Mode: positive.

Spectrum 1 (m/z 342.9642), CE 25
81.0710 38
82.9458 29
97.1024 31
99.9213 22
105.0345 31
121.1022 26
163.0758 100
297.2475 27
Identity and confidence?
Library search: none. No confident formula. Small ions: 121.1022 C9H13+, 97.1024 C7H13+, 81.0710 C6H9+. The spectrum may be mixed. Retention time: 1386 s.

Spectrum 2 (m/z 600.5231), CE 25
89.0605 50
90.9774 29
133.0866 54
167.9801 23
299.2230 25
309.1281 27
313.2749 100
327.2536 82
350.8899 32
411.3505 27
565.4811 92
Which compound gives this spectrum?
Tentative composition C35H70NO6+. The call may need more than this one scan. Retention time: 1392 s.

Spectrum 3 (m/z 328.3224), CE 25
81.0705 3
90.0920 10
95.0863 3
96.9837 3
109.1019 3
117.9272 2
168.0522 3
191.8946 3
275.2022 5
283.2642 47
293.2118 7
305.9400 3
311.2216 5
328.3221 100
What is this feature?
The ion is C20H42NO2+. Retention time: 1395 s.

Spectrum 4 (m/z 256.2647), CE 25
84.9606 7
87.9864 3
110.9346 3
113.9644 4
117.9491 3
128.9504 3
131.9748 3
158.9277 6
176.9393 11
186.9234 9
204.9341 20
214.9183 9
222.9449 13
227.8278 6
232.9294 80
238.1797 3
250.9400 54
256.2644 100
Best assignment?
Likely inorganic or metal-containing ion. Confidence 0.80. The spectrum may be mixed. Retention time: 1396 s.

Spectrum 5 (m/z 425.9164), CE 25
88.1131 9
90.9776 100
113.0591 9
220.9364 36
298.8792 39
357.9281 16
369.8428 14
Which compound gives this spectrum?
Likely inorganic or metal-containing ion. Confidence 0.80. Retention time: 1396 s.

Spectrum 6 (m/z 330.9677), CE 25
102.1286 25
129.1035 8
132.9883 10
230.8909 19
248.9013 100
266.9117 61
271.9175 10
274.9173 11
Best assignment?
Likely inorganic or metal-containing ion. Confidence 0.80. Retention time: 1397 s.

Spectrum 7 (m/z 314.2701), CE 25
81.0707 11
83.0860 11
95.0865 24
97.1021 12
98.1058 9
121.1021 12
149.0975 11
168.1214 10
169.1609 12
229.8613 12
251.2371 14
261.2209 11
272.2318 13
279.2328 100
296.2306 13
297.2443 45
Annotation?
The ion is C18H36NO3+. This scan alone may not settle the call. Retention time: 1401 s.

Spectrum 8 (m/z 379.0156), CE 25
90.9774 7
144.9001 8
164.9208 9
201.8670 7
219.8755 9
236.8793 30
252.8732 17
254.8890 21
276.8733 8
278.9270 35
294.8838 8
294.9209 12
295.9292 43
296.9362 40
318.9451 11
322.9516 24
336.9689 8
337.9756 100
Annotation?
Likely inorganic or metal-containing ion. Confidence 0.80. Retention time: 1404 s.

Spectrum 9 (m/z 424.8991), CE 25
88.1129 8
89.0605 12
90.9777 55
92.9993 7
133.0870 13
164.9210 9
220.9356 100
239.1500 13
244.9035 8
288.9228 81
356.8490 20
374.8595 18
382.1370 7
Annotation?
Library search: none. No confident formula. Small ions: 133.0870 C6H13O3+, 89.0605 C4H9O2+, 88.1129 C5H14N+. Retention time: 1408 s.

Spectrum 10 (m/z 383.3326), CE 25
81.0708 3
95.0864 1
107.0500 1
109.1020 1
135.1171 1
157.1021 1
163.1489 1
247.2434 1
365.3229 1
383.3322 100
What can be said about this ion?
Tentatively 3,5-cholestadien-7-one, CC(C)CCCC(C)C1CCC2C3C(=O)C=C4C=CCCC4(C)C3CCC12C (C27H42O, [M+H]+). Likely class: Steroids and steroid derivatives. Confidence 0.51. Retention time: 1409 s.
Assigned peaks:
- 81.0708 = C6H9+
- 95.0864 = C7H11+
- 107.0500 = C7H7O+
- 109.1020 = C8H13+
- 135.1171 = C10H15+
- 157.1021 = C12H13+
- 163.1489 = C12H19+
- 247.2434 = C18H31+
- 365.3229 = C27H41+ loss of H2O
- 383.3322 = precursor
Candidates, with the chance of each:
- 3,5-cholestadien-7-one, CC(C)CCCC(C)C1CCC2C3C(=O)C=C4C=CCCC4(C)C3CCC12C as [M+H]+ (0.51)
- CC(C)CCCC(C)C1CCC2C3=CC=C4CC(=O)CCC4(C)C3CCC21C as [M+H]+ (0.13)
- 7-Oxocholesterol, CC(C)CCCC(C)C1CCC2C3C(=O)C=C4CC(O)CCC4(C)C3CCC12C as [M+H-H2O]+ (0.04)
- CC(C)CCCC(C)C1CCC2C3C(C=O)=C4C=CCCC4(C)C3CCC12C as [M+H]+ (0.04)
- something else (0.28)

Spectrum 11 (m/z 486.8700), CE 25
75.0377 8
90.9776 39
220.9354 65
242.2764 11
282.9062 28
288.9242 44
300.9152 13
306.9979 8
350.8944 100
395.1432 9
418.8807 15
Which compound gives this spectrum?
Likely inorganic or metal-containing ion. Confidence 0.80. Retention time: 1409 s.

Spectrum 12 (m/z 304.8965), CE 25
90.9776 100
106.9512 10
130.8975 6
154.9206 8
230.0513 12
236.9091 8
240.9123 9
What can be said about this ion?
Likely inorganic or metal-containing ion. This scan alone may not settle the call. Confidence 0.78. Retention time: 1409 s.

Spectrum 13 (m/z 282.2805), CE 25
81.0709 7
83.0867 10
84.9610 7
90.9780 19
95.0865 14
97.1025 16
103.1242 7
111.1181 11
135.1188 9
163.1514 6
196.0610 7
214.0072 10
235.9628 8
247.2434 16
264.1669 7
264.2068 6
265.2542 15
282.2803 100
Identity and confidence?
The ion is C18H36NO+. Confidence 0.98. Retention time: 1410 s.
Assigned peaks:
- 81.0709 = C6H9+
- 83.0867 = C6H11+
- 95.0865 = C7H11+
- 97.1025 = C7H13+
- 111.1181 = C8H15+
- 135.1188 = C10H15+
- 247.2434 = C18H31+ loss of H2O + NH3
- 265.2542 = C18H33O+ loss of NH3
- 282.2803 = precursor

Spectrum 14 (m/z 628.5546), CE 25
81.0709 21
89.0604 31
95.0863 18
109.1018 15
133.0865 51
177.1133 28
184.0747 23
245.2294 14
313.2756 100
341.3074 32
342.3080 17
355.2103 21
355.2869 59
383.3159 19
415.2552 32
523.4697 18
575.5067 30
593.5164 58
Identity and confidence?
Ion C37H74NO6+, likely [M+NH4]+ of C37H70O6; structure open. Likely class: Glycerolipids. Confidence 0.82. Retention time: 1415 s.
Assigned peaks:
- 81.0709 = C6H9+
- 95.0863 = C7H11+
- 109.1018 = C8H13+
- 184.0747 = C9H12O4+•
- 245.2294 = C18H29+
- 313.2756 = C19H37O3+
- 341.3074 = C21H41O3+
- 355.2869 = C21H39O4+
- 575.5067 = C37H67O4+ loss of 2 H2O + NH3

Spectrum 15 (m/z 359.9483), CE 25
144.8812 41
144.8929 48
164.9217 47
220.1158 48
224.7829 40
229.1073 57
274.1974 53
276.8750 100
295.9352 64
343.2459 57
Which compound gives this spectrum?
Likely inorganic or metal-containing ion. Confidence 0.65. Retention time: 1418 s.

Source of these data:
Species: Mus musculus
Mass spectrometer: Thermo Q Exactive Plus Orbitrap
Run details: material: liver; time: 16 weeks; treatment: normal diet; genotype: wild type; method: positive mode, reversed phase C18; chromatography: Reversed phase; ACQUITY UPLC CSH C18 (100 x 2.1mm,1.7um)
Study: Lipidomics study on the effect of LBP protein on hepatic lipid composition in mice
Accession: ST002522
